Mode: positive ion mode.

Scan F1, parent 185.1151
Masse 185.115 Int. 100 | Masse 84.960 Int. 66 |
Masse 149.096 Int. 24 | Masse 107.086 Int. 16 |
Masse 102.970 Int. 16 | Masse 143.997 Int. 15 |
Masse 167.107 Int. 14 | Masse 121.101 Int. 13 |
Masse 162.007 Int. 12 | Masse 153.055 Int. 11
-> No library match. Formula: undetermined. Eluted at 2.5 min.

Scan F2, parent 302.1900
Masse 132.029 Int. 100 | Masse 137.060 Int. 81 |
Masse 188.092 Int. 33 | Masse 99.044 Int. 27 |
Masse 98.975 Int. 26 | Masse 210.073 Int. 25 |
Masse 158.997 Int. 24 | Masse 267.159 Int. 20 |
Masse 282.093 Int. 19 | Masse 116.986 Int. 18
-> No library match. Formula: undetermined. Eluted at 2.6 min.

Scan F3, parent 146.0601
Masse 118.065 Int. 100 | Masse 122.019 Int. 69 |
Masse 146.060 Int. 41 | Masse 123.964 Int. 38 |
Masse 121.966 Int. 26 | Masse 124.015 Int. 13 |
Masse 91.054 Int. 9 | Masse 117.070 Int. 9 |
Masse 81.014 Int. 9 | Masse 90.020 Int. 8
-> The ion is C9H8NO+. Some main peaks are unassigned, so the spectrum may be mixed. Eluted at 2.6 min.

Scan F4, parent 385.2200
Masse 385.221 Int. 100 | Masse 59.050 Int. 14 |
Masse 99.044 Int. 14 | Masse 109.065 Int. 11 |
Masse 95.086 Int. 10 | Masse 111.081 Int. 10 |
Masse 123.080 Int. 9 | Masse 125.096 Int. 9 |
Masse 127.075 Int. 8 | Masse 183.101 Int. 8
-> Ion formula probably C20H33O7+. This ion alone may not settle the call. Eluted at 3.3 min.
Assigned peaks: 59.050 C3H7O+; 95.086 C7H11+; 99.044 C5H7O2+; 109.065 C7H9O+; 111.081 C7H11O+; 127.075 C7H11O2+; 183.101 C10H15O3+; 385.221 C20H33O7+ (precursor)

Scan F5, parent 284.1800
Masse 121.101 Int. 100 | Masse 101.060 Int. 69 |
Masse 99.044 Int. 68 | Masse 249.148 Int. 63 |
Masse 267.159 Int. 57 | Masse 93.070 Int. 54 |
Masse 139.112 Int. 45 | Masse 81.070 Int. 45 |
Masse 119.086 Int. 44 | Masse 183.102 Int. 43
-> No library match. Formula: undetermined. Low-mass fragments fit 119.086 C9H11+, 93.070 C7H9+, 81.070 C6H9+. Eluted at 3.4 min.

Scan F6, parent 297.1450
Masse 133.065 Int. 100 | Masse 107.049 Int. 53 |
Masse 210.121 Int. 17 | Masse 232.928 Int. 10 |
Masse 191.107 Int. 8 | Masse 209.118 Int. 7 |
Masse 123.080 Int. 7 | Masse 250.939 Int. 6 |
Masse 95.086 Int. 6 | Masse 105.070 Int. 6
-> Ion formula probably C17H22NaO3+. This ion alone may not settle the call. Eluted at 3.4 min.
Assigned peaks: 95.086 C7H11+; 105.070 C8H9+ (C9H13NaO3 lost); 107.049 C7H7O+ (C10H15NaO2 lost); 133.065 C9H9O+ (C8H13NaO2 lost); 191.107 C12H15O2+ (C5H7NaO lost); 209.118 C12H17O3+ (C5H5Na lost)

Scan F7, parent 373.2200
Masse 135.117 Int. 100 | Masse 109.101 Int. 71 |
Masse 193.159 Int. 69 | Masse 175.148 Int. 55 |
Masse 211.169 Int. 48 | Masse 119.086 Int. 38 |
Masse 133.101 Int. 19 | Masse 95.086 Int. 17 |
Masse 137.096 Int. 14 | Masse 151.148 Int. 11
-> Likely formula C19H32O7 ([M+H]+, ion C19H33O7+). Eluted at 2.7 min.
Assigned peaks: 95.086 C7H11+; 109.101 C8H13+; 119.086 C9H11+; 135.117 C10H15+; 137.096 C9H13O+; 151.148 C11H19+; 175.148 C13H19+ (C6H14O7 lost); 193.159 C13H21O+ (C6H12O6 lost); 211.169 C13H23O2+ (C6H10O5 lost)
Structure candidates for C19H32O7 [M+H]+, most likely first: CC1=CC(=O)CC(C)(C)C1CCC(C)OC1OC(CO)C(O)C(O)C1O (12%); something else (88%)

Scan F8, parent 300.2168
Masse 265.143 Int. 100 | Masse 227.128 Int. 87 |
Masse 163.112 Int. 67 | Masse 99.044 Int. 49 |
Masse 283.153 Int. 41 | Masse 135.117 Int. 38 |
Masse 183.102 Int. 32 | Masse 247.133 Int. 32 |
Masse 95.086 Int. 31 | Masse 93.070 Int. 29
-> The ion is C16H30NO4+. A better scan would help confirm this. Eluted at 3.1 min.
Assigned peaks: 93.070 C7H9+; 95.086 C7H11+; 99.044 C5H7O2+; 135.117 C10H15+ (C6H15NO4 lost); 163.112 C11H15O+ (C5H15NO3 lost); 183.102 C10H15O3+ (C6H15NO lost); 227.128 C12H19O4+ (C4H11N lost)

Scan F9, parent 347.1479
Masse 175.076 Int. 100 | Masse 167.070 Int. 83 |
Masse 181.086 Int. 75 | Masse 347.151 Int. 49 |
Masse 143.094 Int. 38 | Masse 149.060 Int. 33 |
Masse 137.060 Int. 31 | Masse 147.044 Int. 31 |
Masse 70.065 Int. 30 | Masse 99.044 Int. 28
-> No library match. Formula: undetermined. Low-mass fragments fit 70.065 C4H8N+. Eluted at 2.5 min.

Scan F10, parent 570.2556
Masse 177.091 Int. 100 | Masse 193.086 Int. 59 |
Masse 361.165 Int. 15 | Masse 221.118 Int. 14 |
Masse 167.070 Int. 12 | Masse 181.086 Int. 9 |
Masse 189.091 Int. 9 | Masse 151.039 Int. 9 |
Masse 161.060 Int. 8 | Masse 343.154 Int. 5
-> [M+NH4]+ of C27H36O12; a weak lead is COc1cc(C2Oc3c(OC)cc(CCCO)cc3C2COC2OC(CO)C(O)C(O)C2O)cc(OC)c1O or something close to it. Eluted at 2.7 min.
Assigned peaks: 151.039 C8H7O3+; 161.060 C10H9O2+; 167.070 C9H11O3+; 177.091 C11H13O2+; 181.086 C10H13O3+; 189.091 C12H13O2+; 193.086 C11H13O3+; 221.118 C13H17O3+; 343.154 C20H23O5+; 361.165 C20H25O6+
Structure candidates for C27H36O12 [M+NH4]+, most likely first: COc1cc(C2Oc3c(OC)cc(CCCO)cc3C2COC2OC(CO)C(O)C(O)C2O)cc(OC)c1O (25%); something else (75%)

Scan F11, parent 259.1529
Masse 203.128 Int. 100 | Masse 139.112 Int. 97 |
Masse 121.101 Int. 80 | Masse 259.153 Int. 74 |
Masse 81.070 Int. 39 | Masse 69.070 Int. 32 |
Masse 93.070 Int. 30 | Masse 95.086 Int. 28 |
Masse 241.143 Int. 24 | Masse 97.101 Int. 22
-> Likely formula C13H22O5 ([M+H]+, ion C13H23O5+). Eluted at 3.0 min.
Assigned peaks: 69.070 C5H9+ (C8H14O5 lost); 81.070 C6H9+ (C7H14O5 lost); 93.070 C7H9+ (C6H14O5 lost); 95.086 C7H11+ (C6H12O5 lost); 97.101 C7H13+ (C6H10O5 lost); 139.112 C9H15O+ (C4H8O4 lost); 203.128 C10H19O4+ (C3H4O lost); 241.143 C13H21O4+ (H2O lost); 259.153 C13H23O5+ (precursor)
Structure candidates for C13H22O5 [M+H]+, most likely first: 10-(oxiran-2-ylmethoxy)-10-oxodecanoic acid, O=C(O)CCCCCCCCC(=O)OCC1CO1 (9%); O=C1CCCCCCCCC(=O)OCC(O)CO1 (in silico) (3%); something else (88%)

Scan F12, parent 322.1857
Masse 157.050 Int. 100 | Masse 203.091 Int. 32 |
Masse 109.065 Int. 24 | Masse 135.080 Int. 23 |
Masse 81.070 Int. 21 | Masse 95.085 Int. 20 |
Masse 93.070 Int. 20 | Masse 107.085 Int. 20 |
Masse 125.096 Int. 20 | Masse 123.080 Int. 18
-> Likely formula C14H24O7 ([M+NH4]+, ion C14H28NO7+). A better scan would help confirm this. Eluted at 3.4 min.
Assigned peaks: 81.070 C6H9+; 93.070 C7H9+; 95.085 C7H11+; 107.085 C8H11+; 109.065 C7H9O+; 135.080 C9H11O+ (C5H17NO6 lost); 157.050 C7H9O4+ (C7H19NO3 lost); 203.091 C9H15O5+ (C5H13NO2 lost)

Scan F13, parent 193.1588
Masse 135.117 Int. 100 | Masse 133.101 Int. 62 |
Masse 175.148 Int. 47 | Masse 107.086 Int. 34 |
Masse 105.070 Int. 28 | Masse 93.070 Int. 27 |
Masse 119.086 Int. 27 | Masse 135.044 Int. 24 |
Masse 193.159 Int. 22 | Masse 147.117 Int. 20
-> Likely formula C13H20O ([M+H]+, ion C13H21O+). Eluted at 3.6 min.
Assigned peaks: 93.070 C7H9+ (C6H12O lost); 105.070 C8H9+ (C5H12O lost); 107.086 C8H11+ (C5H10O lost); 119.086 C9H11+ (C4H10O lost); 135.117 C10H15+ (C3H6O lost); 147.117 C11H15+ (C2H6O lost); 175.148 C13H19+ (H2O lost); 193.159 C13H21O+ (precursor)
Structure candidates for C13H20O [M+H]+, most likely first: Ionone, CC(=O)C=CC1C(C)=CCCC1(C)C (9%); 1-(3-methyl-6-prop-1-en-2-ylcyclohex-2-en-1-yl)propan-2-one, C=C(C)C1CCC(C)=CC1CC(C)=O (5%); pseudoionone, CC(=O)C=CC=C(C)CCC=C(C)C (4%); something else (82%)

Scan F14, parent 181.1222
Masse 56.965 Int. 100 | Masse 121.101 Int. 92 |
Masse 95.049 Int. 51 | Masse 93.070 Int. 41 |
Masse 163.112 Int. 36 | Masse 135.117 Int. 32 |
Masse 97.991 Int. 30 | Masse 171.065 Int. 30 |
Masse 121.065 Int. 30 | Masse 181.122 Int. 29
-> The ion is C11H17O2+. Eluted at 2.8 min.
Assigned peaks: 93.070 C7H9+ (C4H8O2 lost); 95.049 C6H7O+ (C5H10O lost); 121.065 C8H9O+ (C3H8O lost); 135.117 C10H15+ (CH2O2 lost); 163.112 C11H15O+ (H2O lost); 181.122 C11H17O2+ (precursor)

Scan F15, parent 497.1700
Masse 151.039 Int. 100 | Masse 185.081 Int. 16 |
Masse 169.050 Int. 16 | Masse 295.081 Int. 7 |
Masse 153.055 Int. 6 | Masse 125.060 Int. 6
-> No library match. Candidate ion formulas, none certain: C29H25N2O6+ (score 0.09, explains 94%). Eluted at 3.0 min.

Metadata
Sample origin: Homo sapiens
Mass spectrometer: Q Exactive
Preparation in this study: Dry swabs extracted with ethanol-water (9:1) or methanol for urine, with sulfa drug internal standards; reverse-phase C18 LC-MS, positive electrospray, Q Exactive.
Method: C18 positive ESI, Q Exactive
Clinical group: healthy
Material: anal region
Extract: ethanol-water (9:1)
Study: Amerindians UrbanizationGradient
Accession: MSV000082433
